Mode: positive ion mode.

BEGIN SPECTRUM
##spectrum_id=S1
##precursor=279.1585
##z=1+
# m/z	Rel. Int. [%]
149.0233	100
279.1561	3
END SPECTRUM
Likely formula C16H22O4 ([M+H]+, ion C16H23O4+). (p = 0.77). tR 1503 s.
Assigned peaks: m/z 279.1561 C16H23O4+ precursor; m/z 149.0233 C8H5O3+
Chance of each structure for C16H22O4 [M+H]+: Dibutyl phthalate, CCCCOC(=O)c1ccccc1C(=O)OCCCC, p=0.27; Diisobutyl phthalate, CC(C)COC(=O)c1ccccc1C(=O)OCC(C)C, p=0.07; Octyl hydrogen phthalate, CCCCCCCCOC(=O)c1ccccc1C(=O)O, p=0.07; something else, p=0.59

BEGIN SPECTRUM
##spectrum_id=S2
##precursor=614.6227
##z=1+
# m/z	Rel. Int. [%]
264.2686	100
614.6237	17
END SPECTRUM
Probably Cer 42:1;O2, C42H83NO3, as [M+H-2H2O]+. (p = 0.88). tR 1517 s.
Assigned peaks: m/z 614.6237 C42H80NO+ precursor; m/z 264.2686 C18H34N+

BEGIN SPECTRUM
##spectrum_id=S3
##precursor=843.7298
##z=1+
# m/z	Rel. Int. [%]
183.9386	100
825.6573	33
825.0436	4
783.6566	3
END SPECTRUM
Tentative composition C49H100N2O6P+. A better scan would help confirm this. Much of the strong signal is not assigned to this ion. tR 1505 s.

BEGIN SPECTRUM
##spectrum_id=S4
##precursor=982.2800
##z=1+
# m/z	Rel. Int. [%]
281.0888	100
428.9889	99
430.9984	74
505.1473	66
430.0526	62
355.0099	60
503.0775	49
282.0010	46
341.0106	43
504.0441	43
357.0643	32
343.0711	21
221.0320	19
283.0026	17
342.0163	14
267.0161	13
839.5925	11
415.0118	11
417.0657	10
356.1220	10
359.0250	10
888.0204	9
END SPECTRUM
Tentative composition C43H52NO25+. A better scan would help confirm this. (p = 0.75). tR 1481 s.
Assigned peaks: m/z 505.1473 C28H25O9+; m/z 430.0526 C20H14O11+•; m/z 417.0657 C16H17O13+; m/z 359.0250 C13H11O12+; m/z 357.0643 C21H11NO5+•; m/z 282.0010 C11H6O9+•; m/z 281.0888 C13H15NO6+•; m/z 221.0320 C10H7NO5+•

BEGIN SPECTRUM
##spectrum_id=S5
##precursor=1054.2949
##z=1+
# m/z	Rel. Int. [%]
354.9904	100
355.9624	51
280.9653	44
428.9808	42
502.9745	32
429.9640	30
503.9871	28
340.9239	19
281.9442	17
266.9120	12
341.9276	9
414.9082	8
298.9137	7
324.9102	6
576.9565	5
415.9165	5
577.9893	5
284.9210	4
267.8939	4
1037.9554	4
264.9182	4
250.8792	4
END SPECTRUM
Likely siloxane background ion. A better scan would help confirm this. (p = 0.93). tR 1498 s.

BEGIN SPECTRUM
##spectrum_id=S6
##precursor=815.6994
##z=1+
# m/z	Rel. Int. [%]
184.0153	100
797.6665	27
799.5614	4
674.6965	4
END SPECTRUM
Tentative composition C47H96N2O6P+. (p = 0.72). tR 1489 s.
Assigned peaks: m/z 184.0153 C7H7NO3P+

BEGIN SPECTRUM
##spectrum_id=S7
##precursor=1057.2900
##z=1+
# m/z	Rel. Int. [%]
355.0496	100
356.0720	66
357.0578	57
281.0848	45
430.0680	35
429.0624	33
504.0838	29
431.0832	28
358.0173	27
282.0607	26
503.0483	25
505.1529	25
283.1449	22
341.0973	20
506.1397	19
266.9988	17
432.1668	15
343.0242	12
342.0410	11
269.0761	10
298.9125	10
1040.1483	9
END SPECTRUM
Likely siloxane background ion. A better scan would help confirm this. (p = 0.93). tR 1500 s.

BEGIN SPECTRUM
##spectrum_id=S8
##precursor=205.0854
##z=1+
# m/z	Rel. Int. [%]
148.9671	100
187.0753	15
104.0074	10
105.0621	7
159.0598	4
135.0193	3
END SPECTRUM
The ion is C12H13O3+. A better scan would help confirm this. Much of the strong signal is not assigned to this ion. tR 1492 s.

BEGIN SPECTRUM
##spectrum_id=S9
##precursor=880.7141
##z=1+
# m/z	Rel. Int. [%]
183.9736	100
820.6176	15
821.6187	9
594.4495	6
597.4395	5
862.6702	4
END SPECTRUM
Tentative composition C52H99NO7P+. A better scan would help confirm this. Much of the strong signal is not assigned to this ion. tR 1489 s.

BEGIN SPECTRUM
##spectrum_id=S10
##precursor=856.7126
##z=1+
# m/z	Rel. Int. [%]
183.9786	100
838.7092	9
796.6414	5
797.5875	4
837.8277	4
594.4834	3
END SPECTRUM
Probably PC O-42:2, C50H98NO7P, as [M+H]+. A better scan would help confirm this. (p = 0.71). tR 1498 s.

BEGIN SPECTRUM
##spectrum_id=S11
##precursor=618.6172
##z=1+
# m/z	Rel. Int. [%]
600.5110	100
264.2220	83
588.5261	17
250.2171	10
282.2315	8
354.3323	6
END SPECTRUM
The ion is C41H80NO2+. A better scan would help confirm this. Much of the strong signal is not assigned to this ion. tR 1491 s.

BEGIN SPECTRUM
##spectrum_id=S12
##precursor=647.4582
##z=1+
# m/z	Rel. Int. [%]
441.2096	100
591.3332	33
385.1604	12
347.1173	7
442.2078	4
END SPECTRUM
Tentative composition C42H64O3P+. A better scan would help confirm this. Much of the strong signal is not assigned to this ion. tR 1478 s.

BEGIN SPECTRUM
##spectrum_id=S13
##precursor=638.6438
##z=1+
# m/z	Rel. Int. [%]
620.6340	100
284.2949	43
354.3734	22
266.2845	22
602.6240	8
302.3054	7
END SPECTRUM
Probably Cer 41:0;O2, C41H83NO3, as [M+H]+. (p = 0.82). tR 1512 s.
Assigned peaks: m/z 620.6340 C41H82NO2+; m/z 602.6240 C41H80NO+; m/z 354.3734 C23H48NO+; m/z 302.3054 C18H40NO2+; m/z 284.2949 C18H38NO+; m/z 266.2845 C18H36N+

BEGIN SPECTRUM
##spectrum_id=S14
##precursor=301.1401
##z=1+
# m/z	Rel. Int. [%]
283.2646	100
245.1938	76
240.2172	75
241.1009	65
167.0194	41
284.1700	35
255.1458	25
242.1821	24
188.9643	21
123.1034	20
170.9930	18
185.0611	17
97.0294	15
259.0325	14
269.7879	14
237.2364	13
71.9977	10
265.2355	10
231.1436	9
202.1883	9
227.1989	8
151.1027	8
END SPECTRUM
The ion is C16H22NaO4+. Another ion of the same compound would help confirm this. tR 1496 s.

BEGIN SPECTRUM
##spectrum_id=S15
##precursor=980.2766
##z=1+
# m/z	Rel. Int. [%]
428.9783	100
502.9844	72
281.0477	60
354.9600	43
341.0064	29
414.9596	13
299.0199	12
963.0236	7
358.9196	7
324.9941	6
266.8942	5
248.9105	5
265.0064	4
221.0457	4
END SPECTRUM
Likely siloxane background ion. A better scan would help confirm this. (p = 0.93). tR 1481 s.

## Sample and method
Sample origin: Homo sapiens
Acquired on: LTQ Velos ETD
Preparation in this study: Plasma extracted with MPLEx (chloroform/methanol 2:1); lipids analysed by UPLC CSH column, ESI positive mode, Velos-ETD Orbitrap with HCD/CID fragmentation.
Material: blood plasma
Method: LC-MS/MS lipidomics, positive mode
Clinical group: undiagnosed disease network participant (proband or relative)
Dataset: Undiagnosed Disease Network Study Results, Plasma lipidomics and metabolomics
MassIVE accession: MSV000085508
